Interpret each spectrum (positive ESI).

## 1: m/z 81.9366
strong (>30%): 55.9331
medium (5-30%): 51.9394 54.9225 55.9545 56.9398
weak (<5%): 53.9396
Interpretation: Reads as inorganic or metal-containing ion. Confidence 0.80. Retention 0.1 min.

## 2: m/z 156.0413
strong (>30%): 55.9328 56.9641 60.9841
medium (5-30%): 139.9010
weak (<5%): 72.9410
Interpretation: Ion formula probably C5H11KNO2+. This ion alone may not settle the call. Much of the strong signal is not assigned to this ion. Retention 0.3 min.

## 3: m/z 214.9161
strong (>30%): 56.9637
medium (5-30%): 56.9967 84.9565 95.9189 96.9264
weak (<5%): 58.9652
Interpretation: Reads as inorganic or metal-containing ion. Confidence 0.80. Retention 0.3 min.

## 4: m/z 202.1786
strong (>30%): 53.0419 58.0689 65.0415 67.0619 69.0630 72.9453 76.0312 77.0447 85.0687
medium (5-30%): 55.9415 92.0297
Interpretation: Ion formula probably C11H24NO2+. A better scan would help confirm this. Much of the strong signal is not assigned to this ion. Retention 0.4 min.

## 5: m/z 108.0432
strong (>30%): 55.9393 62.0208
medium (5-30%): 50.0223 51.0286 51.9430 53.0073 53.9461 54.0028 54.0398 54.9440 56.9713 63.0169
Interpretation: Ion formula probably C6H6NO+. A better scan would help confirm this. Much of the strong signal is not assigned to this ion. Retention 0.4 min.

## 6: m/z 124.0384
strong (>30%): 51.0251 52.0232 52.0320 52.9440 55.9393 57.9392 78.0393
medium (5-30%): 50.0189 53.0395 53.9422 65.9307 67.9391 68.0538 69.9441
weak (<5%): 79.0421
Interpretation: Ion formula C6H6NO2+; adduct and structure open. A better scan would help confirm this. Much of the strong signal is not assigned to this ion. Retention 0.5 min.

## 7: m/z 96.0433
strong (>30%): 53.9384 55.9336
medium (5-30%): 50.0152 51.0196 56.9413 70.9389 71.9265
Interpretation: Ion formula probably C5H6NO+. A better scan would help confirm this. Much of the strong signal is not assigned to this ion. Retention 0.5 min.

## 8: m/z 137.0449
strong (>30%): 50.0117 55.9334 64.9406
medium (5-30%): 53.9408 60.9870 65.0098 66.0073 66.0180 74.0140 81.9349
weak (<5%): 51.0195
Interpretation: Ion formula C5H5N4O+; adduct and structure open. A better scan would help confirm this. Much of the strong signal is not assigned to this ion. Retention 0.6 min.

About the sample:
Organism: Antarctic bacteria
Mass spectrometer: Agilent QTOF
Study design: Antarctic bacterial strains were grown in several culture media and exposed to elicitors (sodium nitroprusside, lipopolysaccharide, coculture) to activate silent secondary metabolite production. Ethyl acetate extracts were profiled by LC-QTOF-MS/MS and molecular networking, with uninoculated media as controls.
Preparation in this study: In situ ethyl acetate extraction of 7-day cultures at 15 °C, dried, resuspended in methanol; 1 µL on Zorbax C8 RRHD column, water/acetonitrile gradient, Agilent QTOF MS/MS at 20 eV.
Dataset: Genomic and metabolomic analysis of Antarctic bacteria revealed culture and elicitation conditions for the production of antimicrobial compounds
